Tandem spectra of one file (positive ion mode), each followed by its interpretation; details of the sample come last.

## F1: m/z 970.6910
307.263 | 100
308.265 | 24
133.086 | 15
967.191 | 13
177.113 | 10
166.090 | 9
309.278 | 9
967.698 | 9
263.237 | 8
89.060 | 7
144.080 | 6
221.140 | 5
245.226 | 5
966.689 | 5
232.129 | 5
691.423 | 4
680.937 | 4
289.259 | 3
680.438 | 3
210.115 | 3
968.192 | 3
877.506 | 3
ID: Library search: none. Formula: undetermined. By mass alone: 144.080 C10H10N+, 89.060 C4H9O2+. Retention time: 683 s.

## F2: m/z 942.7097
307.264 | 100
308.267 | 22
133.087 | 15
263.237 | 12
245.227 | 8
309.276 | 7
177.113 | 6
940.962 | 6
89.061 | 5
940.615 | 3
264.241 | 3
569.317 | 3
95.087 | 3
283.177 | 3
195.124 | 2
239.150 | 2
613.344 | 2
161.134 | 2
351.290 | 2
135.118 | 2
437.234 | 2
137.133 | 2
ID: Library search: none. Formula: undetermined. By mass alone: 89.061 C4H9O2+. Retention time: 790 s.

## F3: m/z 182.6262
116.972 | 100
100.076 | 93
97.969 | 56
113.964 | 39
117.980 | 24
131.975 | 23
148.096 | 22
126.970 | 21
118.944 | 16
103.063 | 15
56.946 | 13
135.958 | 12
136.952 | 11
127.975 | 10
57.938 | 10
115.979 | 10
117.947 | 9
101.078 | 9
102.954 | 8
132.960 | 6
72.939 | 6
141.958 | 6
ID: Likely inorganic or metal-containing ion. (p = 0.65). Retention time: 794 s.

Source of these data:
Acquired on: maXis
Method: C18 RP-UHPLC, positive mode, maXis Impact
Run type: blank
Title: GFOP - Food - Plate8 normalLQ
Tags: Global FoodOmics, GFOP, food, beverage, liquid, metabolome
